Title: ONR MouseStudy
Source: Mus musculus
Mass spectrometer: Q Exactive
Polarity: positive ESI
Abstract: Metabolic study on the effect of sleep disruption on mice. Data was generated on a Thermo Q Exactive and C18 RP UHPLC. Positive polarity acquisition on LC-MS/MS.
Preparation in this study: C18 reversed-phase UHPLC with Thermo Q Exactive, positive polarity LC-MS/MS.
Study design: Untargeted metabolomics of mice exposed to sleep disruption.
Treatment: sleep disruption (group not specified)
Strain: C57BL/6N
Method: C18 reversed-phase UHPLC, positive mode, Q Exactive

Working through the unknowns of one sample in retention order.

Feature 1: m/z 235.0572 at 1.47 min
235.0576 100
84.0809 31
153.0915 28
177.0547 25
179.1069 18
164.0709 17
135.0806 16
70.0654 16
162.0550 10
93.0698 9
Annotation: Small ions: 93.0698 C7H9+. No confident formula. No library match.

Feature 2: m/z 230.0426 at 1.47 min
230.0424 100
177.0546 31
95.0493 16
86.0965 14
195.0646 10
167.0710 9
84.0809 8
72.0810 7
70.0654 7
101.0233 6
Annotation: Ion formula probably C10H9NNaO4+. Another ion of the same compound would help confirm this.

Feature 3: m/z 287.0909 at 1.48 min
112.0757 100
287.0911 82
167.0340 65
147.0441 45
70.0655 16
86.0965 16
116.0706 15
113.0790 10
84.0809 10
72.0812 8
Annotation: Small ions: 116.0706 C5H10NO2+, 86.0965 C5H12N+, 84.0809 C5H10N+, 72.0812 C4H10N+, 70.0655 C4H8N+. No confident formula. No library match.

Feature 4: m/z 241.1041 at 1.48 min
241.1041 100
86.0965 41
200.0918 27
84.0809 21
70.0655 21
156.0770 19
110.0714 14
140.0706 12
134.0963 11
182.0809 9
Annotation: Small ions: 134.0963 C9H12N+, 86.0965 C5H12N+, 84.0809 C5H10N+. No confident formula. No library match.

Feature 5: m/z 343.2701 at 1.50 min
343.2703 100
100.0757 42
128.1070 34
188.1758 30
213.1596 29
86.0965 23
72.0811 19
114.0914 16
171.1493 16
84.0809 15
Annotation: C17H35N4O3+; most likely C17H34N4O3 as [M+H]+. No structure assigned.
Fragment ions: 72.0811: C4H10N+; 84.0809: C5H10N+; 86.0965: C5H12N+; 100.0757: C5H10NO+; 114.0914: C6H12NO+; 128.1070: C7H14NO+; 171.1493: C9H19N2O+ loss of C8H16N2O2; 188.1758: C9H22N3O+ loss of C8H13NO2; 213.1596: C11H21N2O2+ loss of C6H14N2O; 343.2703: precursor

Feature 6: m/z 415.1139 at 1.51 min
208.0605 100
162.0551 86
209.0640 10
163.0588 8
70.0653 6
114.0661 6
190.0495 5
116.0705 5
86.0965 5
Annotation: Ion formula probably C20H19N2O8+.
Fragment ions: 70.0653: C4H8N+; 116.0705: C5H10NO2+; 162.0551: C9H8NO2+; 190.0495: C10H8NO3+; 208.0605: C10H10NO4+

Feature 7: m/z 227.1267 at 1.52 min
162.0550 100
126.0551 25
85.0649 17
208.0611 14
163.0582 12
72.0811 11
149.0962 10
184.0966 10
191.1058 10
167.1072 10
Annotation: The ion is C12H19O4+. This scan alone may not settle the call. Much of the strong signal is not assigned to this ion.

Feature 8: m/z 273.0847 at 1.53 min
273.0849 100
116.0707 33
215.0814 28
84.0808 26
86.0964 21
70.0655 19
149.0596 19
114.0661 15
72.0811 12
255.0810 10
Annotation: Small ions: 116.0707 C5H10NO2+, 86.0964 C5H12N+, 84.0808 C5H10N+, 72.0811 C4H10N+, 70.0655 C4H8N+. No confident formula. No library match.

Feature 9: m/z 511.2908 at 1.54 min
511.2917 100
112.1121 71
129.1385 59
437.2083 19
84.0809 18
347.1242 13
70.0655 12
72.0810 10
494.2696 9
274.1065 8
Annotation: Ion formula probably C28H39N4O5+.
Fragment ions: 70.0655: C4H8N+; 72.0810: C4H10N+; 84.0809: C5H10N+; 112.1121: C7H14N+; 129.1385: C7H17N2+; 274.1065: C15H16NO4+; 437.2083: C25H29N2O5+ loss of C3H10N2; 511.2917: precursor

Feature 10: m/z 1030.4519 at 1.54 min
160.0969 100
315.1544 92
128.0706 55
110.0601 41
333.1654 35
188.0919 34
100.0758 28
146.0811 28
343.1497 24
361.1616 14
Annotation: Small ions: 146.0811 C6H12NO3+. No confident formula. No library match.

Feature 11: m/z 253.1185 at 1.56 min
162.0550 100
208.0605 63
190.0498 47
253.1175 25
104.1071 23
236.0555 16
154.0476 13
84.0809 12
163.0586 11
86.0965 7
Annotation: C12H17N2O4+; most likely C12H13NO4 as [M+NH4]+. No structure assigned.
Fragment ions: 84.0809: C5H10N+ loss of C7H7NO4; 86.0965: C5H12N+ loss of C7H5NO4; 162.0550: C9H8NO2+ loss of C3H9NO2; 190.0498: C10H8NO3+ loss of C2H9NO; 208.0605: C10H10NO4+ loss of C2H7N; 253.1175: precursor

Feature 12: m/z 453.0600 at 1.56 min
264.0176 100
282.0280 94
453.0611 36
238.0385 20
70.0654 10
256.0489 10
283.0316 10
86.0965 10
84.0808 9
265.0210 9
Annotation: Small ions: 86.0965 C5H12N+, 84.0808 C5H10N+, 70.0654 C4H8N+. Ranked ion formulas (unconfirmed): C18H17N2O10S+ (score 0.36, explains 100%). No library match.

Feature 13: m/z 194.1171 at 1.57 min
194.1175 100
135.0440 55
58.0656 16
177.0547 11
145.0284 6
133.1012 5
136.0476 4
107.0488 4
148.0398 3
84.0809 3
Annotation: Ion formula probably C11H16NO2+.
Fragment ions: 58.0656: C3H8N+ loss of C8H8O2; 84.0809: C5H10N+ loss of C6H6O2; 107.0488: C7H7O+ loss of C4H9NO; 133.1012: C10H13+ loss of CH3NO2; 135.0440: C8H7O2+ loss of C3H9N; 194.1175: precursor
Candidates for C11H16NO2 [M]+, with the chance of each: (4-carboxyphenyl)methyl-trimethylazanium, C[N+](C)(C)Cc1ccc(C(=O)O)cc1 16%; not listed 84%

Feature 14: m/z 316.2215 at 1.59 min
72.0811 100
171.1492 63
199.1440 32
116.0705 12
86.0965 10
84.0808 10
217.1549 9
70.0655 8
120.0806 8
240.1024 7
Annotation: [M+H]+ of C15H29N3O4; probably CC(C)C(N)C(=O)NC(C(=O)NC(C(=O)O)C(C)C)C(C)C or a near isomer.
Fragment ions: 70.0655: C4H8N+; 72.0811: C4H10N+; 84.0808: C5H10N+; 86.0965: C5H12N+; 116.0705: C5H10NO2+; 120.0806: C8H10N+ loss of C7H20N2O4; 171.1492: C9H19N2O+ loss of C6H11NO3; 199.1440: C10H19N2O2+ loss of C5H11NO2; 217.1549: C10H21N2O3+ loss of C5H9NO
Candidates for C15H29N3O4 [M+H]+, with the chance of each: CC(C)C(N)C(=O)NC(C(=O)NC(C(=O)O)C(C)C)C(C)C 71%; not listed 29%

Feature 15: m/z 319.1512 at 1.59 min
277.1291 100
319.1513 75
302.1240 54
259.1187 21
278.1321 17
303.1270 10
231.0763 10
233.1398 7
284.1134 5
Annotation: Ion formula probably C14H19N6O3+.
Fragment ions: 231.0763: C12H11N2O3+ loss of C2H8N4; 233.1398: C12H17N4O+ loss of C2H2N2O2; 259.1187: C13H15N4O2+ loss of CH4N2O; 277.1291: C13H17N4O3+ loss of CH2N2; 284.1134: C14H14N5O2+ loss of H2O + NH3; 302.1240: C14H16N5O3+ loss of NH3; 319.1513: precursor

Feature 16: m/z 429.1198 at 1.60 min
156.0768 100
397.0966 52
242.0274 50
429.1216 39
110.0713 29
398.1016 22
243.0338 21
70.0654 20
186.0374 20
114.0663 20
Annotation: Small ions: 70.0654 C4H8N+. No confident formula. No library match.

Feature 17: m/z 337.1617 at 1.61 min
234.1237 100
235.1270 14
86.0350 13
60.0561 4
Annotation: Ion formula probably C14H21N6O4+. Another ion of the same compound would help confirm this.
Fragment ions: 234.1237: C12H16N3O2+ loss of C2H5N3O2

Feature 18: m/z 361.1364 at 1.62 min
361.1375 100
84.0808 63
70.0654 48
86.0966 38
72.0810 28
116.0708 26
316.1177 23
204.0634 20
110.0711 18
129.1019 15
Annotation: Small ions: 116.0708 C5H10NO2+, 86.0966 C5H12N+, 84.0808 C5H10N+, 72.0810 C4H10N+, 70.0654 C4H8N+. Ranked ion formulas (unconfirmed): C16H22N2NaO6+ (score 0.11, explains 100%). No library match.

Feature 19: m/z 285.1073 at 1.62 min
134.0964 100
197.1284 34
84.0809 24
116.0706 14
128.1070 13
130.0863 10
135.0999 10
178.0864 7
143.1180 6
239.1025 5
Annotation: Ranked ion formulas (unconfirmed): C12H17N2O6+ (score 0.89, explains 87%). The first would be C12H16N2O6 as [M+H]+. Under C12H17N2O6+: main product ions: 239.1025 C11H15N2O4+, 197.1284 C10H17N2O2+, 178.0864 C10H12NO2+, 134.0964 C9H12N+, 130.0863 C6H12NO2+, 128.1070 C7H14NO+, 116.0706 C5H10NO2+, 84.0809 C5H10N+. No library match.

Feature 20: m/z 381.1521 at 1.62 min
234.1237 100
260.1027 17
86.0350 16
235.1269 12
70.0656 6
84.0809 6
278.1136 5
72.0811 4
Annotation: Small ions: 84.0809 C5H10N+, 70.0656 C4H8N+. No confident formula. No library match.

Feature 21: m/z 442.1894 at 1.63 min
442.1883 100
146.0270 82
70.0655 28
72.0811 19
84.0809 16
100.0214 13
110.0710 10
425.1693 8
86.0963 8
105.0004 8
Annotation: Small ions: 110.0710 C5H8N3+, 86.0963 C5H12N+, 84.0809 C5H10N+, 72.0811 C4H10N+, 70.0655 C4H8N+. No confident formula. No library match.

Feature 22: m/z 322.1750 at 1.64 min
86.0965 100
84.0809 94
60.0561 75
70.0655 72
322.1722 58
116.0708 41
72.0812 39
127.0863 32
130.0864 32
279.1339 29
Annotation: Ion formula probably C14H25N3NaO4+.
Fragment ions: 70.0655: C4H8N+; 72.0812: C4H10N+; 84.0809: C5H10N+; 86.0965: C5H12N+; 116.0708: C5H10NO2+; 127.0863: C6H11N2O+ loss of C8H14NNaO3; 130.0864: C6H12NO2+ loss of C8H13N2NaO2; 322.1722: precursor

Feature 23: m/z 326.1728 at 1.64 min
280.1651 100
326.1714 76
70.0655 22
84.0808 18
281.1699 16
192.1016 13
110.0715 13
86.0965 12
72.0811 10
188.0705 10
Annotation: C15H24N3O5+; most likely C15H23N3O5 as [M+H]+. No structure assigned.
Fragment ions: 70.0655: C4H8N+; 72.0811: C4H10N+; 84.0808: C5H10N+; 86.0965: C5H12N+; 110.0715: C5H8N3+; 192.1016: C11H14NO2+ loss of C4H10N2O3; 280.1651: C14H22N3O3+ loss of CH2O2; 326.1714: precursor

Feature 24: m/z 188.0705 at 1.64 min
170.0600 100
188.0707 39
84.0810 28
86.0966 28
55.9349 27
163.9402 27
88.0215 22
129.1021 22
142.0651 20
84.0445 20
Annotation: The ion is C11H10NO2+. May be an in-source fragment.

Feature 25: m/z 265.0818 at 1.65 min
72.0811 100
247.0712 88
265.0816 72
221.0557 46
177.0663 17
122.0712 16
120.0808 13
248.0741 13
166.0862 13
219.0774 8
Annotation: Ion formula probably C12H13N2O5+.
Fragment ions: 120.0808: C8H10N+ loss of C4H3NO5; 166.0862: C9H12NO2+ loss of C3HNO3; 177.0663: C9H9N2O2+ loss of C3H4O3; 219.0774: C11H11N2O3+ loss of CH2O2; 221.0557: C10H9N2O4+ loss of C2H4O; 247.0712: C12H11N2O4+ loss of H2O; 265.0816: precursor

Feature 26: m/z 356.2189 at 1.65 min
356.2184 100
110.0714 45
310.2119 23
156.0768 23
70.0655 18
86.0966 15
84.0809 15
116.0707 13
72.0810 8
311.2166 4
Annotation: C17H30N3O5+; most likely C17H29N3O5 as [M+H]+. No structure assigned. This scan alone may not settle the call.
Fragment ions: 70.0655: C4H8N+; 72.0810: C4H10N+; 84.0809: C5H10N+; 86.0966: C5H12N+; 110.0714: C5H8N3+; 116.0707: C5H10NO2+; 156.0768: C6H10N3O2+; 310.2119: C16H28N3O3+ loss of CH2O2; 356.2184: precursor

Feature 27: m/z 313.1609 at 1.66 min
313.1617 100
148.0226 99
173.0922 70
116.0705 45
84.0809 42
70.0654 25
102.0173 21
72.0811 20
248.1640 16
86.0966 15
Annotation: Small ions: 116.0705 C5H10NO2+, 86.0966 C5H12N+, 84.0809 C5H10N+, 72.0811 C4H10N+, 70.0654 C4H8N+. No confident formula. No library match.

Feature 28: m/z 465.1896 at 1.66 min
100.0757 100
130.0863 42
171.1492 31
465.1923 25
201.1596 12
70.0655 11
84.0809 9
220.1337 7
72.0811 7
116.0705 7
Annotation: Small ions: 116.0705 C5H10NO2+, 84.0809 C5H10N+, 72.0811 C4H10N+, 70.0655 C4H8N+. Ranked ion formulas (unconfirmed): C21H30N4O6P+ (score 0.15, explains 90%). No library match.

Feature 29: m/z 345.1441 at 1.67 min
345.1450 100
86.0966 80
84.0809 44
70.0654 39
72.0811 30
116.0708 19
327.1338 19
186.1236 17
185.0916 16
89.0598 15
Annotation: Ion formula probably C18H21N2O5+. This spectrum alone may not be enough to confirm it.
Fragment ions: 70.0654: C4H8N+; 72.0811: C4H10N+; 84.0809: C5H10N+; 86.0966: C5H12N+; 116.0708: C5H10NO2+; 185.0916: C8H13N2O3+ loss of C10H8O2; 327.1338: C18H19N2O4+ loss of H2O; 345.1450: precursor
Candidates for C18H20N2O5 [M+H]+, with the chance of each: Tyr-Tyr, NC(Cc1ccc(O)cc1)C(=O)NC(Cc1ccc(O)cc1)C(=O)O 53%; not listed 47%

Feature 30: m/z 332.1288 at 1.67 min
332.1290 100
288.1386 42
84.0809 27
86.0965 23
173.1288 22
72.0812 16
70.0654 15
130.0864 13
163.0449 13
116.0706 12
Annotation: Precursor loses CO2 to 288.1386. Small ions: 116.0706 C5H10NO2+, 86.0965 C5H12N+, 84.0809 C5H10N+, 72.0812 C4H10N+, 70.0654 C4H8N+. No confident formula. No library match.
